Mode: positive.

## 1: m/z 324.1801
306.169,100% C17H24NO4+
307.176,21%
324.177,17% precursor
279.177,9%
217.132,9%
266.102,8% C13H16NO5+
195.085,8%
266.053,8%
309.144,7%
262.140,7%
Assignment: Tentative composition C17H26NO5+. It comes off at 3.0 min.

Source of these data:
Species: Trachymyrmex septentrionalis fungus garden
Acquired on: maXis
Study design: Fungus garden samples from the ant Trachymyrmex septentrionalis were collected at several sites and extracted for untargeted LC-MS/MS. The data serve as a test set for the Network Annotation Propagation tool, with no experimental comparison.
Material: fungus garden
Method: C18 reversed phase, ESI, maXis Q-TOF
Extract: dichloromethane/methanol
Project: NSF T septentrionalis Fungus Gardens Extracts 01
